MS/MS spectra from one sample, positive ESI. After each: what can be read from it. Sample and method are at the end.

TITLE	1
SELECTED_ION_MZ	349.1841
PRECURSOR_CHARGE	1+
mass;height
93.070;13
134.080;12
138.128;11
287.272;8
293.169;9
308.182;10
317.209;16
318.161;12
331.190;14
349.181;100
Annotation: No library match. No confident formula. Eluted at 1037 s.

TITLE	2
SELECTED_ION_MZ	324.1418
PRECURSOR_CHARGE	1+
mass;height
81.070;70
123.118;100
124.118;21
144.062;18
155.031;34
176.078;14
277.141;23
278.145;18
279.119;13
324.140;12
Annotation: Best ion formula, uncertain: C14H23NNaO6+. The call may need more than this one scan. Estimated probability 0.63. Eluted at 1043 s.
Fragment ions: 81.070: C6H9+ | 123.118: C9H15+ | 155.031: C5H8NaO4+ | 279.119: C13H20NaO5+ | 324.140: C14H23NNaO6+ (precursor)

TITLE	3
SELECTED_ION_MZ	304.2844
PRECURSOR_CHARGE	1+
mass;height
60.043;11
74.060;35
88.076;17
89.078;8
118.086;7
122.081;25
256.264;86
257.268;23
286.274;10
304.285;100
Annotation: Tentatively N,N-bis(2-hydroxyethyl)tridecan-1-amine oxide, CCCCCCCCCCCCC[N+]([O-])(CCO)CCO or a related isomer (C17H37NO3, [M+H]+). Likely class: Organonitrogen compounds. Estimated probability 0.51. Eluted at 1045 s.
Ranked candidates for C17H37NO3 [M+H]+: 51% N,N-bis(2-hydroxyethyl)tridecan-1-amine oxide, CCCCCCCCCCCCC[N+]([O-])(CCO)CCO | 49% other
Fragment ions: 60.043: C2H6NO+ | 74.060: C3H8NO+ | 88.076: C4H10NO+ | 118.086: C5H12NO2+ | 122.081: C4H12NO3+ | 256.264: C16H34NO+ | 286.274: C17H36NO2+ | 304.285: C17H38NO3+ (precursor)

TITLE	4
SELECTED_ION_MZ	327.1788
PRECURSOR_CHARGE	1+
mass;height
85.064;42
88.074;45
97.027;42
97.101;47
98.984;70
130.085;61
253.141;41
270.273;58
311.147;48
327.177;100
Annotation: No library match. No confident formula. Eluted at 1056 s.

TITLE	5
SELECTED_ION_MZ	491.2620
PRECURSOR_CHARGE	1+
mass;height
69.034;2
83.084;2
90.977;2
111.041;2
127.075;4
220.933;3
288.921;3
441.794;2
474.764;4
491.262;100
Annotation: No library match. No confident formula. Eluted at 1059 s.

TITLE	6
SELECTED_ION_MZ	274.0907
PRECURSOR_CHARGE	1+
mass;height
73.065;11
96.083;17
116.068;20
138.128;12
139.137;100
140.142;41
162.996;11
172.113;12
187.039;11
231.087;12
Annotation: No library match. No confident formula. Eluted at 1070 s.

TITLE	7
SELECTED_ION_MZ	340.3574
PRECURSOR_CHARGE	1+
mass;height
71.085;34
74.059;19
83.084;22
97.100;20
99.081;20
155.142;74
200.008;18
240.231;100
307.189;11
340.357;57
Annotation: Best ion formula, uncertain: C22H46NO+. Estimated probability 0.70. Eluted at 1070 s.
Ranked candidates for C22H45NO [M+H]+: 30% Docosanamide, CCCCCCCCCCCCCCCCCCCCCC(N)=O | 70% other
Fragment ions: 71.085: C5H11+ | 74.059: C3H8NO+ | 99.081: C6H11O+ | 155.142: C10H19O+ | 240.231: C15H30NO+ | 340.357: C22H46NO+ (precursor)

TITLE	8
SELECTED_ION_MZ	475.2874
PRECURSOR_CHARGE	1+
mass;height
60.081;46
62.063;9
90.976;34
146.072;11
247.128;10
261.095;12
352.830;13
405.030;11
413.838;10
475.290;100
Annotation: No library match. No confident formula. Eluted at 1073 s.

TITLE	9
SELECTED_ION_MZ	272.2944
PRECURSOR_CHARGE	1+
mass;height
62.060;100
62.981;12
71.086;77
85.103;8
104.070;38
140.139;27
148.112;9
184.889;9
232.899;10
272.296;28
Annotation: Best ion formula, uncertain: C17H38NO+. A better scan would help confirm this. Estimated probability 0.80. Eluted at 1075 s.
Fragment ions: 62.060: C2H8NO+ | 71.086: C5H11+ | 272.296: C17H38NO+ (precursor)

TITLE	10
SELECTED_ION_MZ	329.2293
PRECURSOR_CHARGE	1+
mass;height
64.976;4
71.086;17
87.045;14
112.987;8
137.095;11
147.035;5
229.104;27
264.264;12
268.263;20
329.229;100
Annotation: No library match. No confident formula. Eluted at 1075 s.

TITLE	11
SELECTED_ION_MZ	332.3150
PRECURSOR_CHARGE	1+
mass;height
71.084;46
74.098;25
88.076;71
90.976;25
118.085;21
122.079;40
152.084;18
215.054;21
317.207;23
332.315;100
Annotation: Best ion formula, uncertain: C19H42NO3+. A better scan would help confirm this. Eluted at 1078 s.

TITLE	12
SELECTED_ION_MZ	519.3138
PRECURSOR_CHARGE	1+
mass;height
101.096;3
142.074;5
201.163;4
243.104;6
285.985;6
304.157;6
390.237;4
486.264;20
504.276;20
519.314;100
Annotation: Best ion formula, uncertain: C24H48NaO10+. This ion alone may not settle the call. Eluted at 1081 s.

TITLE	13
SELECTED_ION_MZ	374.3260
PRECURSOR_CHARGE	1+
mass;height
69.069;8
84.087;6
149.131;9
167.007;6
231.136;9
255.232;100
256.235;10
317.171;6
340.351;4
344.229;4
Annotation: Best ion formula, uncertain: C21H44NO4+. A better scan would help confirm this. Estimated probability 0.82. Eluted at 1086 s.
Fragment ions: 69.069: C5H9+ | 255.232: C16H31O2+

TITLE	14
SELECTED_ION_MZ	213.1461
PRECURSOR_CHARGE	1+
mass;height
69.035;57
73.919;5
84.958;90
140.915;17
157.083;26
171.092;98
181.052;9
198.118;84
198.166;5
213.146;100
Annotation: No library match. No confident formula. Neutral losses: C4H8 to 157.083. Eluted at 1103 s.

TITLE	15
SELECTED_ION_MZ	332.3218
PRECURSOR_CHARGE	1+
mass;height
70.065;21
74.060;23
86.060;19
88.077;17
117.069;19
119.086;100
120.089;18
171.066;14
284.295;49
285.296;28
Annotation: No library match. No confident formula. Eluted at 1108 s.

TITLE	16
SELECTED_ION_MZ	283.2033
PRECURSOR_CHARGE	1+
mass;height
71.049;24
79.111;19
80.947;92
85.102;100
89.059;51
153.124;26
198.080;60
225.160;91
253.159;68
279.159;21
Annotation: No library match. No confident formula. Eluted at 1111 s.

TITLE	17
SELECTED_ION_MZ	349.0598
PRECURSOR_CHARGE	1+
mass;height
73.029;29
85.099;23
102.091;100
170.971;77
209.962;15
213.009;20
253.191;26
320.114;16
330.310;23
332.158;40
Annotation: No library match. No confident formula. Eluted at 1114 s.

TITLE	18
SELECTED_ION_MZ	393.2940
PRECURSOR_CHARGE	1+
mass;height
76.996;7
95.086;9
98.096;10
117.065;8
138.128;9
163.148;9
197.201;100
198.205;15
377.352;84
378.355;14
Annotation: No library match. No confident formula. Eluted at 1119 s.

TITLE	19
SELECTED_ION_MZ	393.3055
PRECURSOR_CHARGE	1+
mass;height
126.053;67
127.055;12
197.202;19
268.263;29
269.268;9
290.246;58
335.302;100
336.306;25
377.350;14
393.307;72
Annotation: [M+Na]+ of C21H42N2O3; probably Myristamidopropyl betaine, CCCCCCCCCCCCCC(=O)NCCC[N+](C)(C)CC(=O)[O-] or a near isomer. Likely class: Carboxylic acids and derivatives. Estimated probability 0.70. Eluted at 1124 s.
Ranked candidates for C21H42N2O3 [M+Na]+: 70% Myristamidopropyl betaine, CCCCCCCCCCCCCC(=O)NCCC[N+](C)(C)CC(=O)[O-] | 30% other
Fragment ions: 126.053: C4H9NNaO2+ | 197.202: C12H25N2+ | 268.263: C17H34NO+ | 290.246: C17H33NNaO+ | 335.302: C19H40N2NaO+ | 393.307: C21H42N2NaO3+ (precursor)

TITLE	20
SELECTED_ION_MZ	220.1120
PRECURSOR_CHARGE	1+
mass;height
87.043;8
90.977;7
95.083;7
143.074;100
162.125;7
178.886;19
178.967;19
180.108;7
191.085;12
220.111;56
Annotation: Likely formula C16H13N ([M+H]+, ion C16H14N+). Estimated probability 0.89. Eluted at 1124 s.
Ranked candidates for C16H13N [M+H]+: 44% N-Phenyl-1-naphthylamine, c1ccc(Nc2cccc3ccccc23)cc1 | 15% N-Phenyl-2-naphthylamine, c1ccc(Nc2ccc3ccccc3c2)cc1 | 3% 5-phenyl-1H-3-benzazepine, C1=NC=C(c2ccccc2)c2ccccc2C1 | 38% other
Fragment ions: 143.074: C10H9N+• | 191.085: C15H11+ | 220.111: C16H14N+ (precursor)

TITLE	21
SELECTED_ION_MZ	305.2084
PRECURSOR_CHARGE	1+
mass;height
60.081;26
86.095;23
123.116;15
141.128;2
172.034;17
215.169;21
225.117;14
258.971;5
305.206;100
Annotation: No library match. No confident formula. Eluted at 1124 s.

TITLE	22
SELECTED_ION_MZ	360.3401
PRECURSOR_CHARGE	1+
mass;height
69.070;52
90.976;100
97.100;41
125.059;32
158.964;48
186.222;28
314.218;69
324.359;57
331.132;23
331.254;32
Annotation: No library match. No confident formula. Eluted at 1130 s.

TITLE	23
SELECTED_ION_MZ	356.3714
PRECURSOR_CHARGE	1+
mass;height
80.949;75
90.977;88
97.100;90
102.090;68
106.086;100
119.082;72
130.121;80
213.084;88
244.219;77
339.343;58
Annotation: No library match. No confident formula. Eluted at 1138 s.

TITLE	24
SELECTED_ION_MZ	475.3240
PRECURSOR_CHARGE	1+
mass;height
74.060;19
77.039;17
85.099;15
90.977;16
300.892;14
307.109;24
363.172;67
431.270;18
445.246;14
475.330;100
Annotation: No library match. No confident formula. Eluted at 1138 s.

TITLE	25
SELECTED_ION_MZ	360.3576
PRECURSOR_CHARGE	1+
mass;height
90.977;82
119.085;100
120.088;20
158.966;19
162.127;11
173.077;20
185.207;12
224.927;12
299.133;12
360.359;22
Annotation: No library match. No confident formula. Eluted at 1146 s.

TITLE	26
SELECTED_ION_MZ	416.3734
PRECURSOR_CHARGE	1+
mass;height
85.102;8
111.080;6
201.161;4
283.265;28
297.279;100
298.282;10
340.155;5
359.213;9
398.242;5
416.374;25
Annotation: Best ion formula, uncertain: C24H50NO4+. A better scan would help confirm this. Estimated probability 0.85. Eluted at 1152 s.
Fragment ions: 111.080: C7H11O+ | 297.279: C19H37O2+ | 416.374: C24H50NO4+ (precursor)

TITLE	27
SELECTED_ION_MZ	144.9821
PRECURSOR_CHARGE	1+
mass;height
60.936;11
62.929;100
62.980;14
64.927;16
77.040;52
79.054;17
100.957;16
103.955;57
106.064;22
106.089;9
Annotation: Likely inorganic or metal-containing ion. Estimated probability 0.80. Eluted at 1154 s.

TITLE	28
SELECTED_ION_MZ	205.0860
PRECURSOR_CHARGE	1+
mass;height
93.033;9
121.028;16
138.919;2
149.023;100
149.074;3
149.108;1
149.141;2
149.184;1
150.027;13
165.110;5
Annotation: Likely Monobutyl phthalate, CCCCOC(=O)c1ccccc1C(=O)O (C12H14O4, [M+H-H2O]+). Likely class: Benzene and substituted derivatives. Estimated probability 0.75. Eluted at 1159 s.
Ranked candidates for C12H14O4 [M+H-H2O]+: 75% Monobutyl phthalate, CCCCOC(=O)c1ccccc1C(=O)O | 25% other
Fragment ions: 93.033: C6H5O+ | 121.028: C7H5O2+ | 149.023: C8H5O3+

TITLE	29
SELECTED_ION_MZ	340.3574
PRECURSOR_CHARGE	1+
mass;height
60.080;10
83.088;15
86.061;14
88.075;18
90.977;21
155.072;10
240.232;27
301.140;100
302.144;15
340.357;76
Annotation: Best ion formula, uncertain: C22H46NO+. This ion alone may not settle the call. Eluted at 1160 s.

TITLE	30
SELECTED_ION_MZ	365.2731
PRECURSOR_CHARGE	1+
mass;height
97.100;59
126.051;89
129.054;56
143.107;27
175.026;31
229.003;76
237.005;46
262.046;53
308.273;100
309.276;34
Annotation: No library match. No confident formula. Eluted at 1165 s.

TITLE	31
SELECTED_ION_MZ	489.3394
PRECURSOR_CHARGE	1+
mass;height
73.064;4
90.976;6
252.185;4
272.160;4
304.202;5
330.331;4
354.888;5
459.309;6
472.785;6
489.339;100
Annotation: Best ion formula, uncertain: C24H50NaO8+. This ion alone may not settle the call. Eluted at 1165 s.

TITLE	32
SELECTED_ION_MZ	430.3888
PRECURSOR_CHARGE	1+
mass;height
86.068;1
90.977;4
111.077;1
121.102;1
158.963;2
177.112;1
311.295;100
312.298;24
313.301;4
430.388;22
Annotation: Tentatively bis(2-hydroxyethyl)-methyl-(2-octadecanoyloxyethyl)azanium, CCCCCCCCCCCCCCCCCC(=O)OCC[N+](C)(CCO)CCO or a related isomer (C25H52NO4, [M]+). Estimated probability 0.62. Eluted at 1167 s.
Ranked candidates: 62% bis(2-hydroxyethyl)-methyl-(2-octadecanoyloxyethyl)azanium, CCCCCCCCCCCCCCCCCC(=O)OCC[N+](C)(CCO)CCO as [M]+ | 4% 2-(2-prop-2-enoxyethoxy)ethyl octadecanoate, C=CCOCCOCCOC(=O)CCCCCCCCCCCCCCCCC as [M+NH4]+ | 3% 2-[2-[2-(methylamino)ethoxy]ethoxy]ethyl octadecanoate, CCCCCCCCCCCCCCCCCC(=O)OCCOCCOCCNC as [M+H]+ | 31% other
Fragment ions: 311.295: C20H39O2+ | 430.388: C25H52NO4+ (precursor)

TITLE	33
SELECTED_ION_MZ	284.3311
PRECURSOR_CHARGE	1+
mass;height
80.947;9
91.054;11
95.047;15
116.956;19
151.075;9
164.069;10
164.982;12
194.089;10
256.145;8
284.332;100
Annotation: Best ion formula, uncertain: C19H42N+. The call may need more than this one scan. Eluted at 1171 s.

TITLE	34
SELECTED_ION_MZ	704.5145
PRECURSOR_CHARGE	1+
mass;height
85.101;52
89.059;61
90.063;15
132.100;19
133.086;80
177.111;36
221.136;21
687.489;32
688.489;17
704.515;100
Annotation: Best ion formula, uncertain: C34H74NO13+. Estimated probability 0.71. Eluted at 1184 s.
Ranked candidates for C34H70O13 [M+NH4]+: 12% CCCCCCCCCCOCCOCCOCCOCCOCCOCCOCCOCCOCCOCCOCCOCCO | 88% other
Fragment ions: 85.101: C6H13+ | 89.059: C4H9O2+ | 133.086: C6H13O3+ | 177.111: C8H17O4+ | 687.489: C34H71O13+ | 704.515: C34H74NO13+ (precursor)

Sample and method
Organism: Homo sapiens
Acquired on: 6540 Q-TOF LC/MS
Preparation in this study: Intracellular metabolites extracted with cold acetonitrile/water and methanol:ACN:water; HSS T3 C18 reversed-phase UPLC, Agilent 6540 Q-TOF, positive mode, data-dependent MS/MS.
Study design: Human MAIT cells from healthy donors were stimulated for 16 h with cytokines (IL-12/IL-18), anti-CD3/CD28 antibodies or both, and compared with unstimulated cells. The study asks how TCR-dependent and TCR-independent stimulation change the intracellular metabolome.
This injection: material: MAIT cells (CD161+ TCR Va7.2+), intracellular extract; time: 16 h; treatment: IL-12/IL-18 cytokines
Project: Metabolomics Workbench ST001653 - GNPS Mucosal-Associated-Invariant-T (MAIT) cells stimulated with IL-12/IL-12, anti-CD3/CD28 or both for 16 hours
